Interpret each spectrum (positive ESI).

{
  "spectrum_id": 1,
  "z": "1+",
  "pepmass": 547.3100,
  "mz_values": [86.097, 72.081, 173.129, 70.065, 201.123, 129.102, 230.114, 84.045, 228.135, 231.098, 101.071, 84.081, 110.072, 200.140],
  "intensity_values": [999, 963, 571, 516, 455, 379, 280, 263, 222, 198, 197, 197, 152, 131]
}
Best ion formula, uncertain: C23H43N6O9+. Class: Carboxylic acids and derivatives. Observed at 131 s.
Peaks:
- 70.065: C4H8N+
- 72.081: C4H10N+
- 84.045: C4H6NO+
- 84.081: C5H10N+
- 86.097: C5H12N+
- 101.071: C4H9N2O+
- 110.072: C5H8N3+
- 173.129: C8H17N2O2+
- 200.140: C9H18N3O2+
- 201.123: C9H17N2O3+
- 228.135: C10H18N3O3+
- 230.114: C9H16N3O4+
- 231.098: C9H15N2O5+

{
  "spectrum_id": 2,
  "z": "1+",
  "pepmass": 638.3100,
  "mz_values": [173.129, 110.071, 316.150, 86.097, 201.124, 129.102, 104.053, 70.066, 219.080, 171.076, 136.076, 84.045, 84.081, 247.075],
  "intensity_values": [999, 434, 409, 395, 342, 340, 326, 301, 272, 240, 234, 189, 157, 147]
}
By mass alone: 173.129 C8H17N2O2+, 171.076 C7H11N2O3+, 136.076 C8H10NO+, 110.071 C5H8N3+, 86.097 C5H12N+, 84.081 C5H10N+, 84.045 C4H6NO+, 70.066 C4H8N+. Commonly read as 136.076 (tyrosine immonium), 110.071 (histidine immonium), 86.097 (leucine or isoleucine immonium), though other structures fit. Formula candidates: C31H48N3O9S+, score 0.10. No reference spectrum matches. Observed at 131 s.

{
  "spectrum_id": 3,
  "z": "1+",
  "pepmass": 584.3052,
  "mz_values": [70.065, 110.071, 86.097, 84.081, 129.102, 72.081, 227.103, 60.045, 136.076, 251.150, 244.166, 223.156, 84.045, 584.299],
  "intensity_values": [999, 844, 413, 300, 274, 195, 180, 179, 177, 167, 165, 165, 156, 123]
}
Likely formula C25H41N7O9 ([M+H]+, ion C25H42N7O9+). A better scan would help confirm this. Observed at 131 s.
Peaks:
- 60.045: C2H6NO+
- 70.065: C4H8N+
- 72.081: C4H10N+
- 84.045: C4H6NO+
- 84.081: C5H10N+
- 86.097: C5H12N+
- 110.071: C5H8N3+
- 136.076: C8H10NO+
- 223.156: C11H19N4O+
- 227.103: C10H15N2O4+
- 244.166: C11H22N3O3+
- 251.150: C12H19N4O2+
- 584.299: precursor

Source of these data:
Source: Mus musculus
Instrument: Q Exactive
Preparation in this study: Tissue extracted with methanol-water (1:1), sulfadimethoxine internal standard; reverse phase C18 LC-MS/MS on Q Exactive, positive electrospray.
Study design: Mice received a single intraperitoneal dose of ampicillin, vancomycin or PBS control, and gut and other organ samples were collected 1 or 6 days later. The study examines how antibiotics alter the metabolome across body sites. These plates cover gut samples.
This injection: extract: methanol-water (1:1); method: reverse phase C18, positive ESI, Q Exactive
Title: ABX 3D Mouse Plates 1-16
Keywords: 3DMouse
